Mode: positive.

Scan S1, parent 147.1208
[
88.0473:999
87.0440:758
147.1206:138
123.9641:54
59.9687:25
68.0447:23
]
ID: Tentative composition C7H16NO2+. What was isolated is the M+1 isotope of that ion. tR 2.1 min.

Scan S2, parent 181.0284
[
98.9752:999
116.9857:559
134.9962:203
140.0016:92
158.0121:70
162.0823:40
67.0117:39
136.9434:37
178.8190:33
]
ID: Reads as calcium adduct ion (CaC6H9N2O2+). tR 2.2 min.

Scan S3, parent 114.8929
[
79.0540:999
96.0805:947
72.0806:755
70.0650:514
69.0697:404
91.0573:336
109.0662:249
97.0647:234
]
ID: No confident formula. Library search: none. tR 2.2 min.

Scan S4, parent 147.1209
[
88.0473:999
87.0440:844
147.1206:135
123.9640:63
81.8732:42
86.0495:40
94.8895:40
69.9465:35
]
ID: Neutral losses: C3H9N to 88.0473. No confident formula. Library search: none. tR 2.2 min.

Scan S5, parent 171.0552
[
171.0548:999 C10H7N2O+ precursor
116.0490:176 C8H6N+ (loss of C2HNO)
143.0601:124 C9H7N2+ (loss of CO)
134.0594:100
142.0520:89 C9H6N2+•
144.0437:83 C9H6NO+ (loss of HCN)
72.0444:59
139.1681:58
156.1028:55
112.8954:54
]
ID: Likely formula C10H6N2O ([M+H]+, ion C10H7N2O+). tR 2.3 min.

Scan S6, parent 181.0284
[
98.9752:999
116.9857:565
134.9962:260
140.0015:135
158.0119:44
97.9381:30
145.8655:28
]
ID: Reads as calcium adduct ion (CaC6H9N2O2+). tR 2.4 min.

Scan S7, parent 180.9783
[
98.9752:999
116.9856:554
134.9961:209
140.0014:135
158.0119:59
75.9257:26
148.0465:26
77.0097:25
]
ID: Likely inorganic or metal-containing ion. tR 2.5 min.

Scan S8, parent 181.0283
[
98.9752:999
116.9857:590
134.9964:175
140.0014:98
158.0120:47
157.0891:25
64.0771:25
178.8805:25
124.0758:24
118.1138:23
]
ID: Reads as calcium adduct ion (CaC6H9N2O2+). tR 2.5 min.

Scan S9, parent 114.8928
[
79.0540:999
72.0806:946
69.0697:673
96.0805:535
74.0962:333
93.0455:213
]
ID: No confident formula. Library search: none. tR 2.5 min.

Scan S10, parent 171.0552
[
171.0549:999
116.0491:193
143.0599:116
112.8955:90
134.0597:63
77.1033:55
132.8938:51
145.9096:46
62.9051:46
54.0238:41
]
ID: Likely formula C10H6N2O ([M+H]+, ion C10H7N2O+). tR 2.5 min.

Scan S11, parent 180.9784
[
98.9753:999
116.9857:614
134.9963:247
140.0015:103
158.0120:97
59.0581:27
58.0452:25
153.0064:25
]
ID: Likely inorganic or metal-containing ion. tR 2.5 min.

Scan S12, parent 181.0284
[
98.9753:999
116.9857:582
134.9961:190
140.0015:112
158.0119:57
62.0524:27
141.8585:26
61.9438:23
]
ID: Reads as calcium adduct ion (CaC6H9N2O2+). tR 2.5 min.

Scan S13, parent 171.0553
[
171.0548:999 C10H7N2O+ precursor
116.0491:188 C8H6N+ (loss of C2HNO)
143.0598:153 C9H7N2+ (loss of CO)
142.0521:69 C9H6N2+•
72.0443:58
54.9361:54
120.8751:50
]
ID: Likely formula C10H6N2O ([M+H]+, ion C10H7N2O+). tR 2.6 min.

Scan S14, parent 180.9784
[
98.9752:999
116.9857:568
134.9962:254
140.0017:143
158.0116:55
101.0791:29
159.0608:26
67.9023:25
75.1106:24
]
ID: Likely inorganic or metal-containing ion. tR 2.6 min.

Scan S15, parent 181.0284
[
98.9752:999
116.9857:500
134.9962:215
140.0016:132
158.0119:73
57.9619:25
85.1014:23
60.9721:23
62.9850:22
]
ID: Reads as calcium adduct ion (CaC6H9N2O2+). tR 2.6 min.

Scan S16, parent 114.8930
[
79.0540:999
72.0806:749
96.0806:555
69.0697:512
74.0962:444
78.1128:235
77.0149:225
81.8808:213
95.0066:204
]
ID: No confident formula. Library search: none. tR 2.6 min.

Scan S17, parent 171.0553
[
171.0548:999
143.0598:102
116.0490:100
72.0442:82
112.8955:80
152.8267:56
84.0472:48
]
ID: Ion formula C10H7N2O+; adduct and structure open. tR 2.7 min.

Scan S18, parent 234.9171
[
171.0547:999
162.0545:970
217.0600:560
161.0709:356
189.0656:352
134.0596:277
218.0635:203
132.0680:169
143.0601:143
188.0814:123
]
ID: No confident formula. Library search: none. tR 2.7 min.

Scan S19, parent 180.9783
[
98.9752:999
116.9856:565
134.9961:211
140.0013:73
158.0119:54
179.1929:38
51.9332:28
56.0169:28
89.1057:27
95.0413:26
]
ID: Likely inorganic or metal-containing ion. tR 2.7 min.

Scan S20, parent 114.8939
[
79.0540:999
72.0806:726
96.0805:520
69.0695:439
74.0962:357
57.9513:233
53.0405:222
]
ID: No confident formula. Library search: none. tR 2.8 min.

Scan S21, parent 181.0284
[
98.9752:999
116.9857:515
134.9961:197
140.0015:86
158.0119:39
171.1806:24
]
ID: Reads as calcium adduct ion (CaC6H9N2O2+). tR 2.8 min.

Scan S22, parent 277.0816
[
162.0544:999 C9H8NO2+ (loss of C4H5NO3)
204.0648:265 C11H10NO3+ (loss of C2H3NO2)
134.0596:94 C8H8NO+ (loss of C5H5NO4)
261.8667:72
63.9032:59
110.9969:58
112.0629:55
]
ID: Tentative composition C13H13N2O5+. tR 2.9 min.

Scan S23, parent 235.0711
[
162.0545:999 C9H8NO2+ (loss of C2H3NO2)
171.0549:711 C10H7N2O+ (loss of CH2O2 + H2O)
189.0655:475 C10H9N2O2+ (loss of CH2O2)
161.0704:204 C9H9N2O+ (loss of C2H2O3)
134.0596:199 C8H8NO+ (loss of C3H3NO3)
217.0598:181
136.9398:159
133.0757:116 C8H9N2+ (loss of C3H2O4)
218.0638:104
143.0602:102 C9H7N2+ (loss of C2H4O4)
]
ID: Likely formula C11H10N2O4 ([M+H]+, ion C11H11N2O4+). tR 2.9 min.

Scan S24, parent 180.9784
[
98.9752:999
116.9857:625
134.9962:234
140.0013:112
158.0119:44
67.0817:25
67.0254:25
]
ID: Likely inorganic or metal-containing ion. tR 2.9 min.

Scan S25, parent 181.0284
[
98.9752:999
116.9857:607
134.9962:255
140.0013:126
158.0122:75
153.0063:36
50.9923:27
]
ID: Reads as calcium adduct ion (CaC6H9N2O2+). tR 2.9 min.

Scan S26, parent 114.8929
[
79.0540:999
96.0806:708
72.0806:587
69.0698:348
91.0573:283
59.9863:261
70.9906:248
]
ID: No confident formula. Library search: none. tR 2.9 min.

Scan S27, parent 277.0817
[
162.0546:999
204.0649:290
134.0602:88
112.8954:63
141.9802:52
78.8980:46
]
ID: Candidate ion formulas, none certain: C13H13N2O5+, score 0.38. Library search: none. tR 2.9 min.

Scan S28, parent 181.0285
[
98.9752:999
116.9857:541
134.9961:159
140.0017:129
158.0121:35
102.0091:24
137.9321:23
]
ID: Reads as calcium adduct ion (CaC6H9N2O2+). tR 3.0 min.

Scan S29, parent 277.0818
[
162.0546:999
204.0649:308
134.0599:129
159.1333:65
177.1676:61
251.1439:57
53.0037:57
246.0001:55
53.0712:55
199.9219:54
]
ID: Candidate ion formulas, none certain: C13H13N2O5+, score 0.67. The first would be C13H12N2O5 as [M+H]+. If C13H13N2O5+: fragments: 204.0649 C11H10NO3+, 162.0546 C9H8NO2+, 134.0599 C8H8NO+. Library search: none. tR 3.0 min.

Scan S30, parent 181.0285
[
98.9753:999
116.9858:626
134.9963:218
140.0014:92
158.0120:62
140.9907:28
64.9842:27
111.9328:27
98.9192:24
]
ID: Reads as calcium adduct ion (CaC6H9N2O2+). tR 3.1 min.

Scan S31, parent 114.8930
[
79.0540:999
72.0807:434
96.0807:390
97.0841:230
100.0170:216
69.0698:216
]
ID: No confident formula. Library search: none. tR 3.1 min.

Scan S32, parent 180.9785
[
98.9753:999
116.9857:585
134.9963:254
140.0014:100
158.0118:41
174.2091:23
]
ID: Likely inorganic or metal-containing ion. tR 3.1 min.

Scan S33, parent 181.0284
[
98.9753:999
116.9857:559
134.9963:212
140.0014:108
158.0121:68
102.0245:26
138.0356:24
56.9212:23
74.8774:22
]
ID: Reads as calcium adduct ion (CaC6H9N2O2+). tR 3.2 min.

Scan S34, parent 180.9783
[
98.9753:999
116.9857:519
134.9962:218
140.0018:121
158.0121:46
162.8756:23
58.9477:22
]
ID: Likely inorganic or metal-containing ion. tR 3.2 min.

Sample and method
Mass spectrometer: Thermo Fusion
Method: positive ion mode
Material: metabolite standards
Run type: standard
Title: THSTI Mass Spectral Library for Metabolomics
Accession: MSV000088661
